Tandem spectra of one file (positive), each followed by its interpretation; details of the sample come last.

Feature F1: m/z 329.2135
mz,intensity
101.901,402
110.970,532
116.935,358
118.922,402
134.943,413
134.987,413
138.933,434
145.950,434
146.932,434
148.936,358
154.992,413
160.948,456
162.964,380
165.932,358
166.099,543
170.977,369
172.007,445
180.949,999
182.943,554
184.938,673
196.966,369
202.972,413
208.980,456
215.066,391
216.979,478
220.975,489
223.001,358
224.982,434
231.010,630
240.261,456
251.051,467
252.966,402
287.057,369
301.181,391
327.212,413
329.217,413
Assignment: Ion formula probably C21H29O3+. Possibly formed in the source. Much of the strong signal is not assigned to this ion. RT 475 s.

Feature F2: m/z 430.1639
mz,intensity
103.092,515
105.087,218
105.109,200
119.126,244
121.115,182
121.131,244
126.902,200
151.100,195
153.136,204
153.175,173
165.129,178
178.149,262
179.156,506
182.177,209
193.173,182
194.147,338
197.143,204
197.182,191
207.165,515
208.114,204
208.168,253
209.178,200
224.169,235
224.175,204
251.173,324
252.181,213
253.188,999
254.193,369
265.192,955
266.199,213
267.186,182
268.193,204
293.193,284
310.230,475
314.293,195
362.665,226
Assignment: Ion formula probably C26H24NO5+. Another ion of the same compound would help confirm this. Much of the strong signal is not assigned to this ion. RT 311 s.

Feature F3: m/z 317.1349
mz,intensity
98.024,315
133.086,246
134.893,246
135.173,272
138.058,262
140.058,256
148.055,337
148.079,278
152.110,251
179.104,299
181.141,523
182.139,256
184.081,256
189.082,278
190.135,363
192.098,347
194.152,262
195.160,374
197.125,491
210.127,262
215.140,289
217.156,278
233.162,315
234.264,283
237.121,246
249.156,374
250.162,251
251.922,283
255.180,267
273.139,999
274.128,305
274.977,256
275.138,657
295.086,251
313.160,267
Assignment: Ion formula probably C18H21O5+. This scan alone may not settle the call. Much of the strong signal is not assigned to this ion. RT 312 s.

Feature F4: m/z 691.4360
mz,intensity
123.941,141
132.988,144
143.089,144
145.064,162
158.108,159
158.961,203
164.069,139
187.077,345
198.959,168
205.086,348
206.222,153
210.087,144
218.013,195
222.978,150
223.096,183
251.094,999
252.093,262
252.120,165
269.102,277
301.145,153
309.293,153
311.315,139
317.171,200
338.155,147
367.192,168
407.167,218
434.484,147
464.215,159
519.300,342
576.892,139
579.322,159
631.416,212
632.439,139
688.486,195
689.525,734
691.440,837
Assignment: Precursor loses C2H4O2 to 631.416. RT 508 s.

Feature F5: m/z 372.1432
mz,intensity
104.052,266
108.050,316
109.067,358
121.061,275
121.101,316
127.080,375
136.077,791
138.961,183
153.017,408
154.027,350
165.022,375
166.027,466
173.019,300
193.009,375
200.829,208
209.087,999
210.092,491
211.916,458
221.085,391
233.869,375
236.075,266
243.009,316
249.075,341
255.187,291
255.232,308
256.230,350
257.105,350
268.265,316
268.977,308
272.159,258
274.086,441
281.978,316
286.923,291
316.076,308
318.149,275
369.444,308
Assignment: Ion formula probably C20H22NO6+. Much of the strong signal is not assigned to this ion. RT 328 s.

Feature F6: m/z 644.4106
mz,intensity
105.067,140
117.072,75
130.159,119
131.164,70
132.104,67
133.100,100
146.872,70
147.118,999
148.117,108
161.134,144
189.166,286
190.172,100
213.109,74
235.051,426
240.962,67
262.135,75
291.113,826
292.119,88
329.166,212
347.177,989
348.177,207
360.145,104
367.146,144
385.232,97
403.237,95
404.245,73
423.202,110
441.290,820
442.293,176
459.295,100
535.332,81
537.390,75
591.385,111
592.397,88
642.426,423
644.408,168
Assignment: Candidate ion formulas, none certain: C35H59NNaO8+, score 0.09. Low-mass fragments fit 132.104 C6H14NO2+, 130.159 C8H20N+. RT 477 s.

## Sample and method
Acquired on: maXis
Study design: Spectral library of NIH Natural Product Library compounds, each acquired as a single pure compound at 10 µM in methanol by LC-MS/MS. There is no biological comparison; the runs serve as reference spectra.
Sample metadata: method: Bruker maXis qTOF, positive ESI, C18 reversed phase LC-MS/MS; run type: standard; material: natural product library compound MLS001146619
Data set: NIH Natural Products Library
